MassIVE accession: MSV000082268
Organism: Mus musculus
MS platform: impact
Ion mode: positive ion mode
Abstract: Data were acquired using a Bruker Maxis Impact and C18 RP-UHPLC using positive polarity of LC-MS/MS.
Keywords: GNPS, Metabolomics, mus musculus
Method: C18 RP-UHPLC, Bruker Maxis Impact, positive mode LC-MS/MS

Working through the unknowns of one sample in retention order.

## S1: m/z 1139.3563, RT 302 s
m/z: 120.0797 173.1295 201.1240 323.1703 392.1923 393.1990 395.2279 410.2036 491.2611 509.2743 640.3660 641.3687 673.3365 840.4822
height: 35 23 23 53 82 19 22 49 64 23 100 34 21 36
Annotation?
No annotation.

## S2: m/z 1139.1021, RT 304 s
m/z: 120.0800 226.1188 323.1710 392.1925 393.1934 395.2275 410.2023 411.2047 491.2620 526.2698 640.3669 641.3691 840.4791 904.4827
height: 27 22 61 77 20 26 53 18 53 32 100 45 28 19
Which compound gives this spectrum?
No annotation.

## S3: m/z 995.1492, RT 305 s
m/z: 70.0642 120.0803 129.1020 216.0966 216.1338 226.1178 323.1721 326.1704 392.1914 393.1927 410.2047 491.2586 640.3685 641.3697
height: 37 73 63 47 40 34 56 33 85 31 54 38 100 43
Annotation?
Low-mass fragments fit 70.0642 C4H8N+. Possible markers: 70.0642 (proline immonium).

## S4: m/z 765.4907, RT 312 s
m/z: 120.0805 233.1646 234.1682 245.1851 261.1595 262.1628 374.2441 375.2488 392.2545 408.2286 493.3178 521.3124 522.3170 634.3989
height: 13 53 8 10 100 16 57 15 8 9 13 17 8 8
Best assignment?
Not annotated.

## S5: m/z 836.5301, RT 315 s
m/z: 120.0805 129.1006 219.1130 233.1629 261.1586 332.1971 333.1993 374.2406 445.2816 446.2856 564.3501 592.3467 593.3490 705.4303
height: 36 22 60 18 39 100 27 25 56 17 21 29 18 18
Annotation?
Unknown.

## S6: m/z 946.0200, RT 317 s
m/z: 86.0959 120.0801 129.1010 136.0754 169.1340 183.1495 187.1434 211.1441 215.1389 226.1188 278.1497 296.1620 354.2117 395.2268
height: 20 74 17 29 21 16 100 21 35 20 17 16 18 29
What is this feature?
Low-mass fragments fit 136.0754 C8H10NO+, 86.0959 C5H12N+. Possible markers: 136.0754 (tyrosine immonium), 86.0959 (leucine or isoleucine immonium).

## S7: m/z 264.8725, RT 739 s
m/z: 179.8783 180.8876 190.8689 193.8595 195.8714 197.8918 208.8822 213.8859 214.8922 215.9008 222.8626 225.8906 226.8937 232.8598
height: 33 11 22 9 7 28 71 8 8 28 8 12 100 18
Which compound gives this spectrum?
Reads as inorganic or metal-containing ion.
